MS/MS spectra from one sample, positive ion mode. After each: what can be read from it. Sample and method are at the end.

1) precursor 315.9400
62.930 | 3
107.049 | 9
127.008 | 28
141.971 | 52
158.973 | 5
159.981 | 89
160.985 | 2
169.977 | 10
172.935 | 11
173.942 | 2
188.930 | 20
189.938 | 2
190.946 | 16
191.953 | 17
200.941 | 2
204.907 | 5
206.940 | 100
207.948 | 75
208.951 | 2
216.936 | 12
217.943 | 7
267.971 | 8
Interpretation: Likely inorganic or metal-containing ion. Estimated probability 0.80. It comes off at 538 s.

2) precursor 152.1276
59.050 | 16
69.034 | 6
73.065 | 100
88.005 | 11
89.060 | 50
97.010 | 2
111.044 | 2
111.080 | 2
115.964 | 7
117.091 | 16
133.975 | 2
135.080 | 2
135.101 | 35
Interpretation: Losses from the precursor: NH3 to 135.101, H2O + NH3 to 117.091. Likely 2-(2-Ethoxyethoxy)ethanol, CCOCCOCCO (C6H14O3, [M+NH4]+). Likely class: Organooxygen compounds. Estimated probability 0.78. It comes off at 539 s.
Chance of each structure for C6H14O3 [M+NH4]+: 0.78 2-(2-Ethoxyethoxy)ethanol, CCOCCOCCO; 0.22 none of these

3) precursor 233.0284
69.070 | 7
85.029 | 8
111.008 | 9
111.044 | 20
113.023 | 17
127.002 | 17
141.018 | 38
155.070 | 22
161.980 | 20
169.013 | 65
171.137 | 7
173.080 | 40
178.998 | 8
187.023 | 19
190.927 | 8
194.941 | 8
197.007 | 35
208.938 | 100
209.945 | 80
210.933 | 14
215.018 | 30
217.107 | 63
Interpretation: Losses from the precursor: H2O to 215.018, 2 H2O to 197.007, CH2O2 to 187.023, CH2O2 + H2O to 169.013. Best ion formula, uncertain: C8H9O8+. Some main peaks are unassigned, so the spectrum may be mixed. It comes off at 539 s.

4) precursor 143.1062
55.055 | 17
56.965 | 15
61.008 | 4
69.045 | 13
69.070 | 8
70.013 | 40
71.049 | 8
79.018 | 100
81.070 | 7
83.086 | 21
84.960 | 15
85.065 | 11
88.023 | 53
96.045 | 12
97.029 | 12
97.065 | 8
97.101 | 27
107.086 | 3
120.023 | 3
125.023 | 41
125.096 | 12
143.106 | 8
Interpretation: Losses from the precursor: H2O to 125.096, CH2O2 to 97.101, C2H4O2 to 83.086. C8H15O2+; most likely C8H14O2 as [M+H]+. No structure assigned. Some main peaks are unassigned, so the spectrum may be mixed. It comes off at 539 s.

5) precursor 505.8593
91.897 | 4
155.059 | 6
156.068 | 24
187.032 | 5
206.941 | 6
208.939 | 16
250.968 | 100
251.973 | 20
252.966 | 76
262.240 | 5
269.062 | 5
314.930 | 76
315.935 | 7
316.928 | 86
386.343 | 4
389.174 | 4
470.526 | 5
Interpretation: Likely inorganic or metal-containing ion. Estimated probability 0.80. It comes off at 540 s.

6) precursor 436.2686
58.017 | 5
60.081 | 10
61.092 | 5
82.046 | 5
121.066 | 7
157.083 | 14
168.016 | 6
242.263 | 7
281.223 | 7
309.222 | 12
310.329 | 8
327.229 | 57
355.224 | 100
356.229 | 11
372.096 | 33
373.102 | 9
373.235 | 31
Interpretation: Best ion formula, uncertain: C24H38NO6+. This scan alone may not settle the call. Estimated probability 0.69. It comes off at 541 s.

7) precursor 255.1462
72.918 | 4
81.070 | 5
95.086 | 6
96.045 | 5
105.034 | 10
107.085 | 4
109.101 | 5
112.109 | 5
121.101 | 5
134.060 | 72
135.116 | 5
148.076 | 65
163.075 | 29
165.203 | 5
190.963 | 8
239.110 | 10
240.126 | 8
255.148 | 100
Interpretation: Best ion formula, uncertain: C16H19N2O+. Estimated probability 0.69. It comes off at 541 s.
Chance of each structure for C16H18N2O [M+H]+: 0.48 N,N-dimethyl-4-[4-(methylamino)benzoyl]aniline, CNc1ccc(C(=O)c2ccc(N(C)C)cc2)cc1; 0.52 none of these

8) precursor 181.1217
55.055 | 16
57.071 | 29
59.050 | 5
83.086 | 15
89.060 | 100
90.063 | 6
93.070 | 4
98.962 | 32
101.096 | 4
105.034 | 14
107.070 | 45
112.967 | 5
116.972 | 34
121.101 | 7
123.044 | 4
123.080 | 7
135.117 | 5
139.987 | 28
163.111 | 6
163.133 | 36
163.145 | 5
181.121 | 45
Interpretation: C11H17O2+; most likely C11H16O2 as [M+H]+. No structure assigned. It comes off at 542 s.

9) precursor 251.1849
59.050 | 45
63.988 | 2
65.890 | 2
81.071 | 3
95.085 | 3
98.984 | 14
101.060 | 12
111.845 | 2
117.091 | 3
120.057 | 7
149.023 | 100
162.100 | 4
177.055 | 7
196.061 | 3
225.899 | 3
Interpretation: Best ion formula, uncertain: C12H27O5+. This spectrum alone may not be enough to confirm it. Some main peaks are unassigned, so the spectrum may be mixed. It comes off at 543 s.

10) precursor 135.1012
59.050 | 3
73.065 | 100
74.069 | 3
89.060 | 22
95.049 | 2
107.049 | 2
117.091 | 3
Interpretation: Losses from the precursor: C2H6O to 89.060. Likely 2-(2-Ethoxyethoxy)ethanol, CCOCCOCCO (C6H14O3, [M+H]+). Likely class: Organooxygen compounds. Estimated probability 0.80. It comes off at 544 s.
Chance of each structure for C6H14O3 [M+H]+: 0.80 2-(2-Ethoxyethoxy)ethanol, CCOCCOCCO; 0.20 none of these

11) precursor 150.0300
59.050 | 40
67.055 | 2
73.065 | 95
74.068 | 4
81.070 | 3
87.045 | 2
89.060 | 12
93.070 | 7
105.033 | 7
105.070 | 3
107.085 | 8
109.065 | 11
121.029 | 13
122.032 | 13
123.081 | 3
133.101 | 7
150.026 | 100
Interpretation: Small ions: 89.060 C4H9O2+, 73.065 C4H9O+. No confident formula. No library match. It comes off at 545 s.

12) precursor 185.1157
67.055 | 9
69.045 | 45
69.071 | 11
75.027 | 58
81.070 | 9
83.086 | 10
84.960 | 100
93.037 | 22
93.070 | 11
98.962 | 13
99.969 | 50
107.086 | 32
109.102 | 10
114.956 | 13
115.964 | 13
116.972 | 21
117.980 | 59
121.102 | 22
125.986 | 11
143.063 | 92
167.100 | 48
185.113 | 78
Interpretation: Small ions: 121.102 C9H13+, 107.086 C8H11+, 93.070 C7H9+. No confident formula. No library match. It comes off at 545 s.

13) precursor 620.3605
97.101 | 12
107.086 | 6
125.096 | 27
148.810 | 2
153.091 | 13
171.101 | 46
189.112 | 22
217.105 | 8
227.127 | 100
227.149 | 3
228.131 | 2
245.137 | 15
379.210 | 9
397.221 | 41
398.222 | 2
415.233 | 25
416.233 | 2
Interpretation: Best ion formula, uncertain: C30H54NO12+. It comes off at 545 s.

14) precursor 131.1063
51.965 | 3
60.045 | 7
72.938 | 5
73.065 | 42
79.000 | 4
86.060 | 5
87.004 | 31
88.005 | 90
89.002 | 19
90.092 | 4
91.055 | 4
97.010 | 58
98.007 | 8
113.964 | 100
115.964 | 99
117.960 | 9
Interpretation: C7H15O2+; most likely C7H14O2 as [M+H]+. No structure assigned. Some main peaks are unassigned, so the spectrum may be mixed. It comes off at 545 s.

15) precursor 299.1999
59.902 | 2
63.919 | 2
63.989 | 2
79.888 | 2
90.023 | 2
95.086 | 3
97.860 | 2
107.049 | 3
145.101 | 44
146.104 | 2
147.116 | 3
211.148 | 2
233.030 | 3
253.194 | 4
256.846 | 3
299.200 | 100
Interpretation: Best ion formula, uncertain: C20H27O2+. Estimated probability 0.81. It comes off at 546 s.
Chance of each structure: 0.26 CC(C)(O)c1ccc2c(c1)CCC1C(C)(C(=O)O)CCCC21C as [M+H-H2O]+; 0.04 C=CCc1ccc2c(c1)CCC1C(C)(C(=O)O)CCCC21C as [M+H]+; 0.04 C=C(C)c1ccc2c(c1)CCC1C(C)(C(=O)O)CCCC21C as [M+H]+; 0.66 none of these

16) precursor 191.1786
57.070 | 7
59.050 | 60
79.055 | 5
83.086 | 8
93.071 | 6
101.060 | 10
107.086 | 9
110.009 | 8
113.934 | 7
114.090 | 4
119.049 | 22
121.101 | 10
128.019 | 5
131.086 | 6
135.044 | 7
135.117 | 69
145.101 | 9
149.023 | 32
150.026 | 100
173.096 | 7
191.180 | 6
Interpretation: Losses from the precursor: C4H8 to 135.117. Best ion formula, uncertain: C14H23+. This scan alone may not settle the call. Some main peaks are unassigned, so the spectrum may be mixed. It comes off at 546 s.

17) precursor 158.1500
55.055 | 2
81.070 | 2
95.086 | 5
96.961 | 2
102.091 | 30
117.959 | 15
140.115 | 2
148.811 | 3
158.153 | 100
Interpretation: No confident formula. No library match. It comes off at 547 s.

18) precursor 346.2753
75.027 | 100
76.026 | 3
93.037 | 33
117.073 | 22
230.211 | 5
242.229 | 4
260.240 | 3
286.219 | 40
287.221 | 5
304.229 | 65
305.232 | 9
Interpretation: Losses from the precursor: C3H6 to 304.229. Candidate ion formulas, none certain: C19H40NO2S+ (80% of fragment height). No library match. It comes off at 550 s.

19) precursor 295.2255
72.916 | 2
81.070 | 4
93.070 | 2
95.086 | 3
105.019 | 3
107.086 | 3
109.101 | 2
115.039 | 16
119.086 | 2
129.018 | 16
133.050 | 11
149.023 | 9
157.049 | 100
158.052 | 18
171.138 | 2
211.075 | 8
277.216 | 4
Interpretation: The ion is C18H31O3+. This scan alone may not settle the call. Some main peaks are unassigned, so the spectrum may be mixed. It comes off at 550 s.

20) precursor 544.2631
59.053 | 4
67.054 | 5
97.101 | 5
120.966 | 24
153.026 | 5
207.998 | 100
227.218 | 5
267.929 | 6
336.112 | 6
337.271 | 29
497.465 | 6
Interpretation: Likely the lipid LPS 18:2 (C24H44NO9P, [M+Na]+). Estimated probability 0.75. It comes off at 551 s.

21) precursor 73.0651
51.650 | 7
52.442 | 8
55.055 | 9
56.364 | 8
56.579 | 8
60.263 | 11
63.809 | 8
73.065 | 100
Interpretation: Losses from the precursor: H2O to 55.055. The ion is C4H9O+. This scan alone may not settle the call. It comes off at 552 s.

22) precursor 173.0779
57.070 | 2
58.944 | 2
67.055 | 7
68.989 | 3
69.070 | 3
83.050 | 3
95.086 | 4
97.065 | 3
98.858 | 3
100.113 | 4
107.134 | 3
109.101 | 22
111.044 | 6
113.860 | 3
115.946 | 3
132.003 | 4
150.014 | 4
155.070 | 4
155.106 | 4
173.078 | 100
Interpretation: Best ion formula, uncertain: C6H14NaO4+. It comes off at 552 s.

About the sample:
Organisms in the study include: Bacteria, Fungi
Mass spectrometer: Q Exactive Plus
This injection: setting: high humidity chamber (94% relative humidity); material: building material coupon swab
Study: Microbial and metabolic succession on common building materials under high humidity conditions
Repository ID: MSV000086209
